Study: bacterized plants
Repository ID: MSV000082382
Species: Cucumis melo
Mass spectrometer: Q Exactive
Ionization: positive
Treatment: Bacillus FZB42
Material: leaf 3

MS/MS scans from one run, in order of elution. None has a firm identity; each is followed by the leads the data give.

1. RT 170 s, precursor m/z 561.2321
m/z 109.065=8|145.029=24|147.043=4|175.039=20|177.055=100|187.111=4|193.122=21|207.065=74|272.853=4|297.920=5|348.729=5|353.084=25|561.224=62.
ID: Candidate ion formulas, none certain: C27H38NaO11+, score 0.31. Fragments with one fitting formula: 109.065 C7H9O+.

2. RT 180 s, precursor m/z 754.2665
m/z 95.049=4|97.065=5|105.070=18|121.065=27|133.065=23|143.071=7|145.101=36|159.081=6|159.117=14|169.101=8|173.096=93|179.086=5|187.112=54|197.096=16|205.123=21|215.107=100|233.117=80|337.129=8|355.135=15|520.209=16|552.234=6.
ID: Tentative composition C36H45NNaO15+. Another ion of the same compound would help confirm this. Confidence 0.56.
Annotated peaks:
- 95.049 C6H7O+
- 97.065 C6H9O+
- 105.070 C8H9+
- 121.065 C8H9O+
- 133.065 C9H9O+
- 143.071 C7H11O3+
- 145.101 C11H13+
- 159.081 C11H11O+
- 159.117 C12H15+
- 169.101 C13H13+
- 173.096 C12H13O+
- 179.086 C14H11+
- 187.112 C13H15O+
- 197.096 C14H13O+
- 205.123 C13H17O2+
- 215.107 C14H15O2+
- 233.117 C14H17O3+
- 337.129 C17H21O7+
- 355.135 C24H19O3+
- 552.234 C32H35NNaO6+

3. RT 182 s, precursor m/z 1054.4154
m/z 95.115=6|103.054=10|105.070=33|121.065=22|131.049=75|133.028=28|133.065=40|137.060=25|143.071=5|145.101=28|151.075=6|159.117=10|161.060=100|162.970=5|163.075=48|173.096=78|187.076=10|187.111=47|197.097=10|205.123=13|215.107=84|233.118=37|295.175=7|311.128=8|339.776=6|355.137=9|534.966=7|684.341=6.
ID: Fragments with one fitting formula: 159.117 C12H15+, 145.101 C11H13+, 143.071 C7H11O3+, 121.065 C8H9O+, 105.070 C8H9+, 103.054 C8H7+.

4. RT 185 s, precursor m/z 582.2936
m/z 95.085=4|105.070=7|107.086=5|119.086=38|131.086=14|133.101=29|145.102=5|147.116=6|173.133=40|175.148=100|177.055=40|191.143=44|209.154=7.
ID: Tentative composition C29H44NO11+. Confidence 0.58.
Annotated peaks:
- 95.085 C7H11+
- 105.070 C8H9+
- 107.086 C8H11+
- 119.086 C9H11+
- 131.086 C10H11+
- 133.101 C10H13+
- 145.102 C11H13+
- 147.116 C11H15+
- 173.133 C13H17+
- 175.148 C13H19+
- 177.055 C10H9O3+
- 191.143 C13H19O+
- 209.154 C13H21O2+

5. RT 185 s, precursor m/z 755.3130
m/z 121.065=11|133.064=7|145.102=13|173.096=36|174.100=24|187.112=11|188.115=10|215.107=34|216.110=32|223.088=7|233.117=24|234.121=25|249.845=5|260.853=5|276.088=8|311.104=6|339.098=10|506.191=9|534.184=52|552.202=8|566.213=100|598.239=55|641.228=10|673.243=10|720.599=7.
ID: Fragments with one fitting formula: 145.102 C11H13+, 121.065 C8H9O+.

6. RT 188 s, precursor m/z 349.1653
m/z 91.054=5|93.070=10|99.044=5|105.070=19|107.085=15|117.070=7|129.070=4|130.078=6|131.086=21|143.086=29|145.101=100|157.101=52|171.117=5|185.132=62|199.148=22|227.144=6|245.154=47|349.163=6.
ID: Tentative composition C19H25O6+. Confidence 0.51.
Annotated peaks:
- 91.054 C7H7+
- 93.070 C7H9+
- 99.044 C5H7O2+
- 105.070 C8H9+
- 107.085 C8H11+
- 117.070 C9H9+
- 129.070 C10H9+
- 131.086 C10H11+
- 143.086 C11H11+
- 145.101 C11H13+
- 157.101 C12H13+
- 171.117 C13H15+
- 185.132 C14H17+
- 199.148 C15H19+
- 227.144 C16H19O+
- 245.154 C16H21O2+
- 349.163 C19H25O6+ precursor

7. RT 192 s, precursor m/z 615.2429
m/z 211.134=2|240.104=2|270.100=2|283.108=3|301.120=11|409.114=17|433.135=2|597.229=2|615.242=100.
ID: Tentative composition C30H40NaO12+. Another ion of the same compound would help confirm this. Confidence 0.82.
Annotated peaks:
- 211.134 C12H19O3+
- 283.108 C19H16NaO+
- 301.120 C19H18NaO2+
- 409.114 C19H21O10+
- 433.135 C18H25O12+
- 597.229 C30H38NaO11+ (H2O lost)
- 615.242 C30H40NaO12+ precursor

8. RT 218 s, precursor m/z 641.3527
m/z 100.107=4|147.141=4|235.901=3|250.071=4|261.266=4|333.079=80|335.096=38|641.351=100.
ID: Tentative composition C31H54NaO12+. Confidence 0.51.
Annotated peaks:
- 333.079 C11H18NaO10+
- 335.096 C11H20NaO10+
- 641.351 C31H54NaO12+ precursor

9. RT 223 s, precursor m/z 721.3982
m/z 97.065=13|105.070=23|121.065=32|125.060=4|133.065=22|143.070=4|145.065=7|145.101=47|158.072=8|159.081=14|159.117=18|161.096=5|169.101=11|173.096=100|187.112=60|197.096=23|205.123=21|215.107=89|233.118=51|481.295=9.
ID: Candidate ion formulas, none certain: C35H61O15+, score 0.11; C42H57O10+, score 0.11. Fragments with one fitting formula: 169.101 C13H13+, 159.117 C12H15+, 145.101 C11H13+, 121.065 C8H9O+, 105.070 C8H9+, 97.065 C6H9O+.

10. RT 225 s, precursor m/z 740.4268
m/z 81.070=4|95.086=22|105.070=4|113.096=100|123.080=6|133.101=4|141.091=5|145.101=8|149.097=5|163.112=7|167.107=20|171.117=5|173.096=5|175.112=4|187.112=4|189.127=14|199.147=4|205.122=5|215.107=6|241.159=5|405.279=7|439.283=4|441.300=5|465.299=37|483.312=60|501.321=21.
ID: Fragments with one fitting formula: 171.117 C13H15+, 163.112 C11H15O+, 149.097 C10H13O+, 145.101 C11H13+, 113.096 C7H13O+, 95.086 C7H11+.

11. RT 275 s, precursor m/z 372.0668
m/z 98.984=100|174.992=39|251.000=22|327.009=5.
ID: Candidate ion formulas, none certain: C9H20NNaO11P+, score 0.30.

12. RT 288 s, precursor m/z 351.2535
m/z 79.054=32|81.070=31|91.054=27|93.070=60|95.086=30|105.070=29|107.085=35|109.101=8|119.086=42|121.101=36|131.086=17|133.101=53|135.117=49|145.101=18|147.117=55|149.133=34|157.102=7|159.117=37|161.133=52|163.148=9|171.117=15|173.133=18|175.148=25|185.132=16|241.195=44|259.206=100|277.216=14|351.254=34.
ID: C21H35O4+; most likely C21H34O4 as [M+H]+. No structure assigned. Confidence 0.93.
Annotated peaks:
- 79.054 C6H7+
- 81.070 C6H9+
- 91.054 C7H7+
- 93.070 C7H9+
- 95.086 C7H11+
- 105.070 C8H9+
- 107.085 C8H11+
- 109.101 C8H13+
- 119.086 C9H11+
- 121.101 C9H13+
- 131.086 C10H11+
- 133.101 C10H13+
- 135.117 C10H15+
- 145.101 C11H13+
- 147.117 C11H15+
- 149.133 C11H17+
- 157.102 C12H13+
- 159.117 C12H15+
- 161.133 C12H17+
- 163.148 C12H19+
- 171.117 C13H15+
- 173.133 C13H17+
- 175.148 C13H19+
- 185.132 C14H17+
- 241.195 C18H25+
- 259.206 C18H27O+ (C3H8O3 lost)
- 277.216 C18H29O2+ (C3H6O2 lost)
- 351.254 C21H35O4+ precursor

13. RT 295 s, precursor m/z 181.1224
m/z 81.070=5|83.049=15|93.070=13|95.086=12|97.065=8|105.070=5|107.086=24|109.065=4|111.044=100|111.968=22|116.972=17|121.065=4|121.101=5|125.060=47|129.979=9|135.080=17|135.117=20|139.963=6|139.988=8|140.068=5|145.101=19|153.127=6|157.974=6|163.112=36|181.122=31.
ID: C11H17O2+; most likely C11H16O2 as [M+H]+. No structure assigned. Confidence 0.83.
Annotated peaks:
- 81.070 C6H9+
- 83.049 C5H7O+ (C6H10O lost)
- 93.070 C7H9+ (C4H8O2 lost)
- 95.086 C7H11+ (C4H6O2 lost)
- 97.065 C6H9O+ (C5H8O lost)
- 105.070 C8H9+ (C3H8O2 lost)
- 107.086 C8H11+ (C3H6O2 lost)
- 109.065 C7H9O+ (C4H8O lost)
- 111.044 C6H7O2+ (C5H10 lost)
- 121.065 C8H9O+ (C3H8O lost)
- 121.101 C9H13+ (C2H4O2 lost)
- 125.060 C7H9O2+ (C4H8 lost)
- 135.080 C9H11O+ (C2H6O lost)
- 135.117 C10H15+ (CH2O2 lost)
- 145.101 C11H13+ (2 H2O lost)
- 153.127 C10H17O+ (CO lost)
- 163.112 C11H15O+ (H2O lost)
- 181.122 C11H17O2+ precursor

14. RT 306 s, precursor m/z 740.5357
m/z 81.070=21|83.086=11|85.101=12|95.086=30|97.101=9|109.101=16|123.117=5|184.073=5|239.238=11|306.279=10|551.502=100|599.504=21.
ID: Tentative composition C38H77NO10P+. What was isolated is the M+2 isotope of that ion. Confidence 0.52.

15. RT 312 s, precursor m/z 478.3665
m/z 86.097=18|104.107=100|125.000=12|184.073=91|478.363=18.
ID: C25H53NO5P+; most likely C25H52NO5P as [M+H]+. No structure assigned. Likely class: Glycerophospholipids. Confidence 0.84.
Annotated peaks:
- 86.097 C5H12N+
- 104.107 C5H14NO+
- 125.000 C2H6O4P+
- 184.073 C5H15NO4P+
- 478.363 C25H53NO5P+ precursor
